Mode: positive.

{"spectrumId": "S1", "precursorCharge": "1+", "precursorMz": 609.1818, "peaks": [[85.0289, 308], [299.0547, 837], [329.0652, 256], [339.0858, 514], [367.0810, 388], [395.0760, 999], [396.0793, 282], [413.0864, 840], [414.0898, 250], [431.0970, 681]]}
C28H33O15+; most likely C28H32O15 as [M+H]+. No structure assigned. Confidence 0.99. Eluted at 191 s.
Peak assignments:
- 85.0289 C4H5O2+
- 299.0547 C16H11O6+
- 329.0652 C17H13O7+
- 339.0858 C19H15O6+
- 367.0810 C20H15O7+
- 413.0864 C21H17O9+
- 431.0970 C21H19O10+

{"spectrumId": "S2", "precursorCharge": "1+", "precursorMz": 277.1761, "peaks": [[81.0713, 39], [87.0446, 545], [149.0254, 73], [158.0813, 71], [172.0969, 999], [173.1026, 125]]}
Ion formula probably C12H25N2O5+. Confidence 0.90. Eluted at 191 s.
Peak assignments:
- 87.0446 C4H7O2+
- 158.0813 C7H12NO3+
- 172.0969 C8H14NO3+

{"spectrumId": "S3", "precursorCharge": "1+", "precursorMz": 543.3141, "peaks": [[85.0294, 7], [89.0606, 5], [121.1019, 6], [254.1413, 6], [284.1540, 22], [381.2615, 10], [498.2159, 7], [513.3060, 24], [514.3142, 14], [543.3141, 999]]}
C26H48NaO10+; most likely C26H48O10 as [M+Na]+. No structure assigned. This scan alone may not settle the call. Confidence 0.84. Eluted at 194 s.
Peak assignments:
- 85.0294 C4H5O2+
- 89.0606 C4H9O2+
- 121.1019 C9H13+
- 381.2615 C20H38NaO5+
- 513.3060 C25H46NaO9+
- 543.3141 C26H48NaO10+ precursor

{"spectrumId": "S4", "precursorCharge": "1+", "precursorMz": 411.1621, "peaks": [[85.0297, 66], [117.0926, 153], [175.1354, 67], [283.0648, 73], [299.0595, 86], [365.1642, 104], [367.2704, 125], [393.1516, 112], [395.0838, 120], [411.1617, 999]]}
Neutral losses: H2O to 393.1516. Eluted at 195 s.

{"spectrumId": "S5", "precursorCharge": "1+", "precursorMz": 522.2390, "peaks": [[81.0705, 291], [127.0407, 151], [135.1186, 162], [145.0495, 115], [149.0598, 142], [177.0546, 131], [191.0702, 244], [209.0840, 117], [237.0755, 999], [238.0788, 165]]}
Low-mass fragments fit 81.0705 C6H9+. Eluted at 195 s.

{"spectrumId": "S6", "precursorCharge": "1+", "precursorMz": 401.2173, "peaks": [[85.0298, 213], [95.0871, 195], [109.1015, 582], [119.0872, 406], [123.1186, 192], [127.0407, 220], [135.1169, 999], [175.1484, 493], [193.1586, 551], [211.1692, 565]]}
Low-mass fragments fit 135.1169 C10H15+, 109.1015 C8H13+. Eluted at 196 s.

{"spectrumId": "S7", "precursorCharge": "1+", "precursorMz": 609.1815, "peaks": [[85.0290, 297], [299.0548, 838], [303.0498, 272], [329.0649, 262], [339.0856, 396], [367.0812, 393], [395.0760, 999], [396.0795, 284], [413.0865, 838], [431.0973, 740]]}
C28H33O15+; most likely C28H32O15 as [M+H]+. No structure assigned. Class: Flavonoids. Confidence 0.95. Eluted at 197 s.
Peak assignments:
- 85.0290 C4H5O2+
- 299.0548 C16H11O6+
- 303.0498 C15H11O7+
- 329.0649 C17H13O7+
- 339.0856 C19H15O6+
- 367.0812 C20H15O7+
- 413.0865 C21H17O9+
- 431.0973 C21H19O10+

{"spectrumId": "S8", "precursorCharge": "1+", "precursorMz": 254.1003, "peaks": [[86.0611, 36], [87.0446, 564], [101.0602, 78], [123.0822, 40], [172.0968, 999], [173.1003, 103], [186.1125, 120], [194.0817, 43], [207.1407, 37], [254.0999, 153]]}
Tentatively 2-[acetyl(2-acetyloxyethyl)amino]ethyl acetate, CC(=O)OCCN(CCOC(C)=O)C(C)=O (C10H17NO5, [M+Na]+). Class: Carboxylic acids and derivatives. Confidence 0.63. Eluted at 198 s.
Candidates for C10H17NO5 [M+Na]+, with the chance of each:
- 2-[acetyl(2-acetyloxyethyl)amino]ethyl acetate, CC(=O)OCCN(CCOC(C)=O)C(C)=O (0.63)
- not listed (0.37)
Peak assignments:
- 87.0446 C4H7O2+
- 101.0602 C5H9O2+
- 172.0968 C8H14NO3+
- 186.1125 C9H16NO3+
- 194.0817 C10H12NO3+
- 254.0999 C10H17NNaO5+ precursor

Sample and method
Source: Zea mays
Instrument: Q-Exactive
Run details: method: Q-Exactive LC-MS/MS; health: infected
Title: 3D-Maize I
Keywords: Maize, Metabolomics, LC-MS/MS
Accession: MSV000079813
